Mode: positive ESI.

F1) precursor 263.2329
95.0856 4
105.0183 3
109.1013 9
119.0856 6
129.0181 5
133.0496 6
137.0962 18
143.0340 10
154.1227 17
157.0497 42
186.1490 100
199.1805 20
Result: No formula scored well. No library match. RT = 5.9 min

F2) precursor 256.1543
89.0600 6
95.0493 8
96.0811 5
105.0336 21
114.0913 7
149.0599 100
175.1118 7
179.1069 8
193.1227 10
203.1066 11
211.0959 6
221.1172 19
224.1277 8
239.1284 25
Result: The ion is C13H22NO4+. Possibly formed in the source. Some main peaks are unassigned, so the spectrum may be mixed. RT = 5.8 min

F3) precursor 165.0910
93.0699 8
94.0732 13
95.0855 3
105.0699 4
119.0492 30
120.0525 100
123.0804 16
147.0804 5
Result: The ion is C10H13O2+. Possibly formed in the source. RT = 6.0 min

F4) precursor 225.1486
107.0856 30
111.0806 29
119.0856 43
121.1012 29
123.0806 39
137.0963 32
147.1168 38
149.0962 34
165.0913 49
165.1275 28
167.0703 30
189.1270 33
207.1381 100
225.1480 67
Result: Likely formula C13H20O3 ([M+H]+, ion C13H21O3+). RT = 6.0 min.
Assigned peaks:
- 107.0856 C8H11+
- 111.0806 C7H11O+
- 119.0856 C9H11+
- 121.1012 C9H13+
- 123.0806 C8H11O+
- 137.0963 C9H13O+
- 147.1168 C11H15+
- 149.0962 C10H13O+
- 165.0913 C10H13O2+
- 165.1275 C11H17O+
- 167.0703 C9H11O3+
- 189.1270 C13H17O+
- 207.1381 C13H19O2+
- 225.1480 C13H21O3+ (precursor)

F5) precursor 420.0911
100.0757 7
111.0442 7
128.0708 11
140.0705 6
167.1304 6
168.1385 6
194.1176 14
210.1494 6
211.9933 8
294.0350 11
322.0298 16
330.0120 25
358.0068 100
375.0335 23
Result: Mass differences fit C2H7N to 375.0335. Small ions: 168.1385 C10H18NO+, 140.0705 C7H10NO2+, 128.0708 C6H10NO2+, 111.0442 C6H7O2+, 100.0757 C5H10NO+. Ranked ion formulas (unconfirmed): C17H24Cl2N3O3S+ 0.28. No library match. RT = 6.1 min

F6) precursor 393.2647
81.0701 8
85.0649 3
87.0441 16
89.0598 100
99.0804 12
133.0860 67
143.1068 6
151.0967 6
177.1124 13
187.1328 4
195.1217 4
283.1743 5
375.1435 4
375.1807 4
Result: Small ions: 151.0967 C6H15O4+, 143.1068 C8H15O2+, 133.0860 C6H13O3+, 99.0804 C6H11O+, 89.0598 C4H9O2+, 87.0441 C4H7O2+, 81.0701 C6H9+. Commonly read as 133.0860 (polyethylene glycol unit), 89.0598 (polyethylene glycol unit), though other structures fit. Ranked ion formulas (unconfirmed): C23H37O5+ 0.32. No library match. RT = 5.9 min

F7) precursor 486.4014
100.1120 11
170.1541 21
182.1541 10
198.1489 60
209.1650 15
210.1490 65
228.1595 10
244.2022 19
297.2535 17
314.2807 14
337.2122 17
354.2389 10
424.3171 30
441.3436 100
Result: Best ion formula, uncertain: C25H52N5O4+. RT = 5.9 min.
Assigned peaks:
- 100.1120 C6H14N+
- 170.1541 C10H20NO+
- 182.1541 C11H20NO+
- 198.1489 C11H20NO2+
- 209.1650 C12H21N2O+
- 210.1490 C12H20NO2+
- 228.1595 C12H22NO3+
- 244.2022 C12H26N3O2+
- 297.2535 C17H33N2O2+
- 314.2807 C17H36N3O2+
- 441.3436 C23H45N4O4+

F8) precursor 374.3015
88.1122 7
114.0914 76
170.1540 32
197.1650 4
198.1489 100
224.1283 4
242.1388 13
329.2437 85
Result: Best ion formula, uncertain: C19H40N3O4+. RT = 6.2 min.
Assigned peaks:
- 88.1122 C5H14N+
- 114.0914 C6H12NO+
- 170.1540 C10H20NO+
- 198.1489 C11H20NO2+
- 329.2437 C17H33N2O4+

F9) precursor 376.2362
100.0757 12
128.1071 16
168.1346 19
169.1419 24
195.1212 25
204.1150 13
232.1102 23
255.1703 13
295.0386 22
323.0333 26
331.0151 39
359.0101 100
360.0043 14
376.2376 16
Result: Small ions: 128.1071 C7H14NO+, 100.0757 C5H10NO+. No formula scored well. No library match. RT = 6.1 min

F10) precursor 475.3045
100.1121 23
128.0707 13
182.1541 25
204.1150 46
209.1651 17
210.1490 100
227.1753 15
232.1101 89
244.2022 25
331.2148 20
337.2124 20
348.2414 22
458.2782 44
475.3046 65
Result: Mass differences fit NH3 to 458.2782. Ranked ion formulas (unconfirmed): C22H44N4O5P+ 0.75; C27H40N4NaO2+ 0.15; C24H44KN4O3+ 0.10. Top candidate: [M+H]+ of C22H43N4O5P. Under C22H44N4O5P+: fragments: 458.2782 C22H41N3O5P+, 348.2414 C16H35N3O3P+, 331.2148 C16H32N2O3P+, 244.2022 C12H26N3O2+, 232.1101 C10H19NO3P+, 227.1753 C12H23N2O2+, 210.1490 C12H20NO2+, 209.1651 C12H21N2O+, 182.1541 C11H20NO+, 128.0707 C6H10NO2+, 100.1121 C6H14N+. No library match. RT = 5.9 min

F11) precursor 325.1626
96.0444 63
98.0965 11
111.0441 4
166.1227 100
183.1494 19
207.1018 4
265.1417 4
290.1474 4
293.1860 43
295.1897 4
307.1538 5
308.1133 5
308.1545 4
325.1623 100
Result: Best ion formula, uncertain: C15H26NaO6+. The call may need more than this one scan. Some main peaks are unassigned, so the spectrum may be mixed. RT = 6.0 min

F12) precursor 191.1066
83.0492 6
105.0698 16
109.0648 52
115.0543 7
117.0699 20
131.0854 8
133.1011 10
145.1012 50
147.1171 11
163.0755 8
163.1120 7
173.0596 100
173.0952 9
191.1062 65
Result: The ion is C12H15O2+. RT = 6.2 min.
Assigned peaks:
- 83.0492 C5H7O+
- 105.0698 C8H9+
- 109.0648 C7H9O+
- 115.0543 C9H7+
- 117.0699 C9H9+
- 131.0854 C10H11+
- 133.1011 C10H13+
- 145.1012 C11H13+
- 147.1171 C11H15+
- 163.0755 C10H11O2+
- 163.1120 C11H15O+
- 191.1062 C12H15O2+ (precursor)

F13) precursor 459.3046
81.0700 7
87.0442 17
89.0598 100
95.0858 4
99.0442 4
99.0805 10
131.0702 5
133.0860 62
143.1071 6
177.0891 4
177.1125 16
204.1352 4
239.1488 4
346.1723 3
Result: Small ions: 143.1071 C8H15O2+, 133.0860 C6H13O3+, 99.0805 C6H11O+, 89.0598 C4H9O2+, 87.0442 C4H7O2+, 81.0700 C6H9+. Commonly read as 133.0860 (polyethylene glycol unit), 89.0598 (polyethylene glycol unit), though other structures fit. No formula scored well. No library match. RT = 6.1 min

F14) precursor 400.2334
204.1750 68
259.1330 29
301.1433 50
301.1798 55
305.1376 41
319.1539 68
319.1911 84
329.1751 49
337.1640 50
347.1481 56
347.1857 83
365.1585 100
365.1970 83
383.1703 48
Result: The ion is C20H34NO7+. RT = 6.1 min.
Assigned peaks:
- 204.1750 C14H22N+
- 301.1433 C18H21O4+
- 301.1798 C19H25O3+
- 305.1376 C17H21O5+
- 319.1539 C18H23O5+
- 319.1911 C19H27O4+
- 329.1751 C20H25O4+
- 337.1640 C18H25O6+
- 347.1857 C20H27O5+
- 365.1970 C20H29O6+

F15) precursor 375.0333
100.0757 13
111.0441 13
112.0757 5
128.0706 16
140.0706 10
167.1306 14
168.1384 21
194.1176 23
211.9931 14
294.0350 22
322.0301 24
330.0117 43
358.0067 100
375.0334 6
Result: Mass differences fit NH3 to 358.0067, CH3NO to 330.0117. Ranked ion formulas (unconfirmed): C15H17Cl2N2O3S+ 0.66. Top candidate: [M+H]+ of C15H16Cl2N2O3S. Under C15H17Cl2N2O3S+: peaks explained: 358.0067 C15H14Cl2NO3S+, 330.0117 C14H14Cl2NO2S+, 294.0350 C14H13ClNO2S+, 211.9931 C9H7ClNOS+, 194.1176 C11H16NO2+, 140.0706 C7H10NO2+, 128.0706 C6H10NO2+, 112.0757 C6H10NO+, 111.0441 C6H7O2+, 100.0757 C5H10NO+. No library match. RT = 6.1 min

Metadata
Source given for the study: environmental samples
MS platform: Q Exactive
Setting: coral reef
Material: reef water dissolved organic matter
Title: Moorea2021 Diel PearlJam Recharge
Tags: Coral reefs, DOM
